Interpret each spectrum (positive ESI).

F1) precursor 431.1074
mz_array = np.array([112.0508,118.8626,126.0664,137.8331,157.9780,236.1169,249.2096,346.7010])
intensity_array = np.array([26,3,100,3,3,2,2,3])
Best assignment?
No annotation. Eluted at 56 s.

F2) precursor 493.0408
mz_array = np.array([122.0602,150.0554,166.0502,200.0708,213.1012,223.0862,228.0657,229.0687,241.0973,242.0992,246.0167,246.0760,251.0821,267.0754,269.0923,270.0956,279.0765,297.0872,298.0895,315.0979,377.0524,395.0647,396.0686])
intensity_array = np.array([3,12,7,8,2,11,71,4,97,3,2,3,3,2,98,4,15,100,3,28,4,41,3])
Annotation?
Precursor loses H3PO4 to 395.0647. Main product ions: 395.0647 C16H16N2O8P+, 269.0923 C15H13N2O3+, 241.0973 C14H13N2O2+, 228.0657 C13H10NO3+, 223.0862 C14H11N2O+, 150.0554 C8H8NO2+. Ion C16H19N2O12P2+, likely [M+H]+ of C16H18N2O12P2; structure open. Estimated probability 0.96. Eluted at 82 s.

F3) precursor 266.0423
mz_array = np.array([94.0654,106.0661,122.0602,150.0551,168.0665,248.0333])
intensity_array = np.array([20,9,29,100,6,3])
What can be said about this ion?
Best ion formula, uncertain: C8H13NO7P+. Another ion of the same compound would help confirm this. Much of the strong signal is not assigned to this ion. Eluted at 125 s.

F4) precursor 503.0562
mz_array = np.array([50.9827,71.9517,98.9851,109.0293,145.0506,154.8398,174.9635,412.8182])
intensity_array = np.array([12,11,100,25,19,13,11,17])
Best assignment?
Ion C12H25O17P2+, likely [M+H]+ of C12H24O17P2; structure open. This scan alone may not settle the call. Estimated probability 0.91. Eluted at 45 s.
Ranked candidates for C12H24O17P2 [M+H]+: O=P(O)(O)OCC1OC(OC2C(COP(=O)(O)O)OC(O)C(O)C2O)C(O)C(O)C1O: 17% | O=P(O)(O)OCC1OC(OC2OC(COP(=O)(O)O)C(O)C(O)C2O)C(O)C(O)C1O: 9% | O=P(O)(O)OCC1OC(OP(=O)(O)OCC2OC(O)C(O)C(O)C2O)C(O)C(O)C1O: 8% | O=C(COP(=O)(O)OCC(=O)C(O)C(O)C(O)COP(=O)(O)O)C(O)C(O)C(O)CO: 8% | O=P(O)(O)OC1C(O)C(O)C(O)C(O)C1OC1C(O)C(O)C(O)C(O)C1OP(=O)(O)O: 4% | none of these: 54%

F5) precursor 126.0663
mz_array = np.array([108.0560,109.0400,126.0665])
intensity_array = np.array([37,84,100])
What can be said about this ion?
Precursor loses NH3 to 109.0400, H2O to 108.0560. Peaks explained: 109.0400 C5H5N2O+, 108.0560 C5H6N3+. Ion C5H8N3O+, likely [M+H]+ of C5H7N3O; structure open. Estimated probability 0.93. Eluted at 51 s.
Ranked candidates for C5H7N3O [M+H]+: 5-methylcytosine, Cc1cnc(=O)[nH]c1N: 30% | none of these: 70%

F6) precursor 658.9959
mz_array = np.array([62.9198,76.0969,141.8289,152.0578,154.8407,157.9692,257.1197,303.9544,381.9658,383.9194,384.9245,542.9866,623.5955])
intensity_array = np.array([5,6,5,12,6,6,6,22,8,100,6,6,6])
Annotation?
Reads as inorganic or metal-containing ion. Estimated probability 0.80. Eluted at 90 s.

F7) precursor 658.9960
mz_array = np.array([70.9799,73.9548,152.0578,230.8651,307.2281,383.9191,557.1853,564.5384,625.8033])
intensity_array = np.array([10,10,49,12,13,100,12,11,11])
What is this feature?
Reads as inorganic or metal-containing ion. Estimated probability 0.65. Eluted at 123 s.

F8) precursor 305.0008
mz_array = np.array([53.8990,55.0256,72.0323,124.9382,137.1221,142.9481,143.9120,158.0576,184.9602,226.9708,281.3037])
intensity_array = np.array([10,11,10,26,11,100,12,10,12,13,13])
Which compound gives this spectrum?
Reads as inorganic or metal-containing ion. Estimated probability 0.65. Eluted at 43 s.

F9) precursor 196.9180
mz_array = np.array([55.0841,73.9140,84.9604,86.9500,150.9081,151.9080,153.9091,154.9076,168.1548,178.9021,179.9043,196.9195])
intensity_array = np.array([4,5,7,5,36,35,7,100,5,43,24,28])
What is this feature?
Reads as inorganic or metal-containing ion. Estimated probability 0.80. Eluted at 32 s.

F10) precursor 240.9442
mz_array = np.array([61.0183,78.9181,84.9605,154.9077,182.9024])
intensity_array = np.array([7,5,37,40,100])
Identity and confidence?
Reads as inorganic or metal-containing ion. Estimated probability 0.65. Eluted at 32 s.

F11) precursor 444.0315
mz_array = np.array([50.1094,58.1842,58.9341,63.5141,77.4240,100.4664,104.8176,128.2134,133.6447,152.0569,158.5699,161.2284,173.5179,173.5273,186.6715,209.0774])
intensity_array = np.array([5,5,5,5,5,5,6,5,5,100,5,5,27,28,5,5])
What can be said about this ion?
Fragments: 209.0774 C6H13N2O6+, 152.0569 C5H6N5O+. [M+H]+ of C10H15N5O11P2; a weak lead is Guanosine diphosphate, Nc1nc(=O)c2ncn(C3OC(COP(=O)(O)OP(=O)(O)O)C(O)C3O)c2[nH]1 or something close to it. Estimated probability 0.52. Eluted at 107 s.
Ranked candidates for C10H15N5O11P2 [M+H]+: Guanosine diphosphate, Nc1nc(=O)c2ncn(C3OC(COP(=O)(O)OP(=O)(O)O)C(O)C3O)c2[nH]1: 48% | Nc1nc2c(ncn2C2OC(CO)C(OP(=O)(O)OP(=O)(O)O)C2O)c(=O)[nH]1: 4% | none of these: 48%

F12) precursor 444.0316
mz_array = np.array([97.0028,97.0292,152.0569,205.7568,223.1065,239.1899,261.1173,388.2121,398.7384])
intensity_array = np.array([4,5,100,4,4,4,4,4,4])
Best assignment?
Tentatively Guanosine diphosphate, Nc1nc(=O)c2ncn(C3OC(COP(=O)(O)OP(=O)(O)O)C(O)C3O)c2[nH]1 (C10H15N5O11P2, [M+H]+). Likely class: Purine nucleotides. Estimated probability 0.61. Eluted at 77 s.
Ranked candidates for C10H15N5O11P2 [M+H]+: Guanosine diphosphate, Nc1nc(=O)c2ncn(C3OC(COP(=O)(O)OP(=O)(O)O)C(O)C3O)c2[nH]1: 61% | Nc1[nH]c(=O)nc2c1ncn2C1OC(COP(=O)(O)OP(=O)(O)O)C(O)C1O: 4% | Nc1nc2c(ncn2C2OC(CO)C(OP(=O)(O)OP(=O)(O)O)C2O)c(=O)[nH]1: 4% | Nc1nc(=O)n(C2OC(COP(=O)(O)OP(=O)(O)O)C(O)C2O)c2nc[nH]c12: 3% | none of these: 28%

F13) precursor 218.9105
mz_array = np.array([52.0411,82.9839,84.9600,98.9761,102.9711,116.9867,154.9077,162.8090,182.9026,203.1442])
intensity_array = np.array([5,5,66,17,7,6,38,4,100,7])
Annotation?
Reads as inorganic or metal-containing ion. Estimated probability 0.80. Eluted at 33 s.

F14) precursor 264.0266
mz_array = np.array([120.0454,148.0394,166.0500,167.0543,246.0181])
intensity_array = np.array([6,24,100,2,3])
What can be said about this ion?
Precursor loses H3PO4 to 166.0500. Tentative formulas, best first: C8H11NO7P+, score 0.50. If right, neutral C8H10NO7P, [M+H]+. If C8H11NO7P+: fragment formulas: 166.0500 C8H8NO3+, 120.0454 C7H6NO+. Eluted at 138 s.

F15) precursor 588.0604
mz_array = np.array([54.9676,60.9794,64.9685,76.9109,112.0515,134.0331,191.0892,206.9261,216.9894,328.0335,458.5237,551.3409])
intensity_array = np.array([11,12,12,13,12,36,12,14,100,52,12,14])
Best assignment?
Fragments: 328.0335 C11H11N3O7P+, 134.0331 C4H5N3NaO+. Ion C15H25N3NaO16P2+, likely [M+Na]+ of C15H25N3O16P2; structure open. Estimated probability 0.76. Eluted at 56 s.
Ranked candidates for C15H25N3O16P2 [M+Na]+: Cytidine diphosphate glucose, Nc1ccn(C2OC(COP(=O)(O)OP(=O)(O)OC3OC(CO)C(O)C(O)C3O)C(O)C2O)c(=O)n1: 36% | CDP-1L-myo-inositol, Nc1ccn(C2OC(COP(=O)(O)OP(=O)(O)OC3C(O)C(O)C(O)C(O)C3O)C(O)C2O)c(=O)n1: 8% | NC1C(O)C(COP(=O)(O)OP(=O)(O)OC2OC(CO)C(O)C(O)C2O)OC1n1ccc(=O)[nH]c1=O: 5% | NC1C(OP(=O)(O)OP(=O)(O)OCC2OC(n3ccc(=O)[nH]c3=O)C(O)C2O)OC(CO)C(O)C1O: 4% | none of these: 47%

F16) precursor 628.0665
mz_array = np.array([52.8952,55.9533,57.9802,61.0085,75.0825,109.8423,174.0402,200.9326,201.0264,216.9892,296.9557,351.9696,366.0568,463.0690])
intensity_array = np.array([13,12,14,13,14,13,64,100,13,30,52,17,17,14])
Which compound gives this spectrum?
Ion formula C16H25N5NaO16P2+; adduct and structure open. Likely class: Purine nucleotides. Estimated probability 0.99. Eluted at 105 s.

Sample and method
Acquired on: Thermo Fusion
This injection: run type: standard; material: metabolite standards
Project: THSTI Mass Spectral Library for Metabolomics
